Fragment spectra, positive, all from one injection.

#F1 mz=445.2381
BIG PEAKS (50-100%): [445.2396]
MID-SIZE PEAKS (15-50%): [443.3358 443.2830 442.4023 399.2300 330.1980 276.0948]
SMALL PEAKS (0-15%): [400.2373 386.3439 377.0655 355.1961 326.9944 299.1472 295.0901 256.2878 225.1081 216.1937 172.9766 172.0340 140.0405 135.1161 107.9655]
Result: Mass differences fit CH2O2 to 399.2300. Low-mass fragments fit 135.1161 C10H15+. It comes off at 775 s.

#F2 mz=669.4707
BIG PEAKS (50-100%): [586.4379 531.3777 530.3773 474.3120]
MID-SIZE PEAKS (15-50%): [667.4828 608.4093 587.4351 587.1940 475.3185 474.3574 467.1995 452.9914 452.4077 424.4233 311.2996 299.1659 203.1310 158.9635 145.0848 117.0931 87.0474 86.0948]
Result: Low-mass fragments fit 86.0948 C5H12N+. It comes off at 710 s.

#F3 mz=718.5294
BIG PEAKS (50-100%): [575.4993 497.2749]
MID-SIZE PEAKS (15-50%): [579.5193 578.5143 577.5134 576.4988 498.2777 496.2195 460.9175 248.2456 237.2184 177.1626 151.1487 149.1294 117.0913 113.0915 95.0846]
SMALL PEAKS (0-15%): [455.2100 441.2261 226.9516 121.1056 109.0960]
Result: Tentative composition C35H76NO13+. This spectrum alone may not be enough to confirm it. It comes off at 676 s.

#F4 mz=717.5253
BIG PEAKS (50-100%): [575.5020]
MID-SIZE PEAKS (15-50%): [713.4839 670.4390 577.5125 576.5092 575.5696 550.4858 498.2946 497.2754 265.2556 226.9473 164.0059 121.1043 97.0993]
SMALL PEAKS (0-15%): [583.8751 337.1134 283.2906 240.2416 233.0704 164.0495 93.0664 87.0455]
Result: Tentative composition C39H75NO8P+. What was isolated is the M+1 isotope of that ion. It comes off at 681 s.

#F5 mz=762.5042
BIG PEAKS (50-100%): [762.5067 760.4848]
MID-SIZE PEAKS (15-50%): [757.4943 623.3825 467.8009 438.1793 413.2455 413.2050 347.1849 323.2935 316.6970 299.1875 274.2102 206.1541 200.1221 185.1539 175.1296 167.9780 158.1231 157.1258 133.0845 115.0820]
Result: No annotation. It comes off at 665 s.

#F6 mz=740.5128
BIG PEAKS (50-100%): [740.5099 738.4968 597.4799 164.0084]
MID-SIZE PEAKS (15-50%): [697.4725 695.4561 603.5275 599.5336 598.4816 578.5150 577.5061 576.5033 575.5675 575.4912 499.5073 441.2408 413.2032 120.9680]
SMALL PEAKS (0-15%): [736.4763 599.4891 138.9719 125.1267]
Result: Mass differences fit C2H7N to 695.4561, C2H8NO4P to 599.4891. It comes off at 634 s.

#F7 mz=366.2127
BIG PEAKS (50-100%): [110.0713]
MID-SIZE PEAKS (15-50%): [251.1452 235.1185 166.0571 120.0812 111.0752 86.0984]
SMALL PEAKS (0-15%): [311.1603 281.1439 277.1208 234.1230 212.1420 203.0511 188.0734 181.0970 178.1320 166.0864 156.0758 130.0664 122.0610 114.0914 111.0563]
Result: Tentative composition C17H28N5O4+. Confidence 0.58. It comes off at 41 s.
Structure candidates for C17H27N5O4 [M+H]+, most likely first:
  CCC(C)C(N)C(=O)NC(Cc1cnc[nH]1)C(=O)N1CCCC1C(=O)O (0.20)
  CC(C)CC(N)C(=O)NC(Cc1cnc[nH]1)C(=O)N1CCCC1C(=O)O (0.07)
  CCC(C)C(NC(=O)C(N)Cc1cnc[nH]1)C(=O)N1CCCC1C(=O)O (0.05)
  CC(C)CC(NC(=O)C(Cc1cnc[nH]1)NC(=O)C1CCCN1)C(=O)O (0.04)
  CC(C)CC(NC(=O)C1CCCN1C(=O)C(N)Cc1cnc[nH]1)C(=O)O (0.04)
  none of these (0.60)
Assigned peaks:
  m/z 235.1185 C11H15N4O2+
  m/z 234.1230 C12H16N3O2+
  m/z 212.1420 C15H18N+
  m/z 181.0970 C9H13N2O2+
  m/z 178.1320 C10H16N3+
  m/z 166.0864 C9H12NO2+
  m/z 156.0758 C6H10N3O2+
  m/z 122.0610 C7H8NO+
  m/z 120.0812 C8H10N+
  m/z 114.0914 C6H12NO+
  m/z 110.0713 C5H8N3+

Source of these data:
Organism listed for the study: Homo sapiens
Mass spectrometer: maXis
Preparation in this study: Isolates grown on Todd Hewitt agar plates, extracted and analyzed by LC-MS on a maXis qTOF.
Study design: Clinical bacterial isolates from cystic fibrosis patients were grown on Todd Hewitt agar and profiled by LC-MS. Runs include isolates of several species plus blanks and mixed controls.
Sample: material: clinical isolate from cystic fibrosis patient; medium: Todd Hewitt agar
Project: CF Strains Todd Hewitt Agar
Keywords: Cystic fibrosis, bacterial isolates
Repository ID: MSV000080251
